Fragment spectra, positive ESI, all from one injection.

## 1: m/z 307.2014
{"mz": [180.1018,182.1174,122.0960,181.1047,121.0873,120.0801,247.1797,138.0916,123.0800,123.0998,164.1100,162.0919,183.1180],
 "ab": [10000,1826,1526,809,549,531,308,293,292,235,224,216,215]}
Tentative composition C17H27N2O3+. This ion alone may not settle the call. Confidence 0.52. Retention time: 4.4 min.

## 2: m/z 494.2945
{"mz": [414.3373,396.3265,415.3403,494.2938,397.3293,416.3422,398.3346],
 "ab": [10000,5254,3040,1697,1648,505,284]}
Mass differences fit SO3 to 414.3373. C27H44NO5S+; most likely C27H43NO5S as [M+H]+. No structure assigned. Confidence 0.81. Retention time: 4.3 min.

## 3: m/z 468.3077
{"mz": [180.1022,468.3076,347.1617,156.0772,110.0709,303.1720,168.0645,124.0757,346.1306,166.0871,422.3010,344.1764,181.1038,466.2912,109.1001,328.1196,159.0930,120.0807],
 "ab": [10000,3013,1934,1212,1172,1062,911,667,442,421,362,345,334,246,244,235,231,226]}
Tentative composition C24H42N3O6+. Confidence 0.77. Retention time: 4.1 min.

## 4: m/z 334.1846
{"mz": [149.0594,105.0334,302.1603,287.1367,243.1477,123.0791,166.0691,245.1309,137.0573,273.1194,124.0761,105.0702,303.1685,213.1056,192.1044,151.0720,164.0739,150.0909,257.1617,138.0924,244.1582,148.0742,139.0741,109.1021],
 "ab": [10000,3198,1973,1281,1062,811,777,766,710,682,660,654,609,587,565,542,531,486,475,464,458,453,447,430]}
Fragments with one fitting formula: 124.0761 C7H10NO+, 105.0702 C8H9+. Retention time: 4.4 min.

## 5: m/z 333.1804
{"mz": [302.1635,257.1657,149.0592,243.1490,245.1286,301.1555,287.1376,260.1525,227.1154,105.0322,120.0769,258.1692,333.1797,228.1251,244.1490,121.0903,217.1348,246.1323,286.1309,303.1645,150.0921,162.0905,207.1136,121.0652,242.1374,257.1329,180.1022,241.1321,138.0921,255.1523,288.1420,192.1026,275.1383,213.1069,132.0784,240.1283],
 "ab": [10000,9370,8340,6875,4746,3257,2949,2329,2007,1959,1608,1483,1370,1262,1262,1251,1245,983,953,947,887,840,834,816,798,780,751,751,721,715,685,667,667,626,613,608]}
Mass differences fit C2H6O to 287.1376. C18H25N2O4+; most likely C18H24N2O4 as [M+H]+. No structure assigned. Confidence 0.88. Retention time: 4.2 min.

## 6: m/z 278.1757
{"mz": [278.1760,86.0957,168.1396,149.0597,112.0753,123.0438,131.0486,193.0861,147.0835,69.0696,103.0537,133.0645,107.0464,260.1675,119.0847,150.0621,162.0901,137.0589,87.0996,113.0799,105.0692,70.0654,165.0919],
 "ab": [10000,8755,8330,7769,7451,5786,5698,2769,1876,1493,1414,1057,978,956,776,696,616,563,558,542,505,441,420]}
[M+H]+ of C16H23NO3, probably O=C(CCCCc1ccc(O)c(O)c1)N1CCCCC1. Confidence 0.75. Retention time: 4.4 min.
Chance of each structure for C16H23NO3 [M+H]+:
  O=C(CCCCc1ccc(O)c(O)c1)N1CCCCC1, p=0.75
  other, p=0.25

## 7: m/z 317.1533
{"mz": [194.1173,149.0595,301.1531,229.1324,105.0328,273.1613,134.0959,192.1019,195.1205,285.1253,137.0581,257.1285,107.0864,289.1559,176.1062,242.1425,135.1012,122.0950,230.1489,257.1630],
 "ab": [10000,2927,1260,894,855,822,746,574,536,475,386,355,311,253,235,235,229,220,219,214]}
Fragments with one fitting formula: 134.0959 C9H12N+. Candidate ion formulas, none certain: C14H25N2O4S+ (75% of fragment height). Retention time: 4.4 min.

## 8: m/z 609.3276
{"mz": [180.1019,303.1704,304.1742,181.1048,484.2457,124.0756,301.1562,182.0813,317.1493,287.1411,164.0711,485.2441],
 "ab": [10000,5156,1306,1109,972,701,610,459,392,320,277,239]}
C33H45N4O7+; most likely C33H44N4O7 as [M+H]+. No structure assigned. Confidence 0.87. Retention time: 4.5 min.
Chance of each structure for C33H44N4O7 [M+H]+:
  CCC1=C(C)C(Cc2[nH]c(Cc3[nH]c(CC4NC(=O)C(C)=C4CCO)c(C)c3CCC(=O)O)c(CCC(=O)O)c2C)NC1=O, p=0.30
  CC=C1C(=O)NC(Cc2[nH]c(Cc3[nH]c(=CC4NC(=O)C(C)C4CC)c(=CO)c3CCC(=O)O)c(CCC(=O)O)c2C)C1C, p=0.04
  CCC1C(=O)NC(Cc2[nH]c(Cc3[nH]c(C=C4NC(=O)C(C)C4CC)c(C)c3CCC(=O)O)c(CCC(=O)O)c2C)C1=CO, p=0.04
  other, p=0.62

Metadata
Source: Homo sapiens
MS platform: maXis
Preparation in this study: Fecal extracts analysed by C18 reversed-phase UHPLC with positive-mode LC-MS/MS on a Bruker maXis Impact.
Run details: method: C18 RP-UHPLC, positive mode, Bruker maXis Impact; time: post supplementation; treatment: ketone supplementation with ketogenic diet; material: feces
Study: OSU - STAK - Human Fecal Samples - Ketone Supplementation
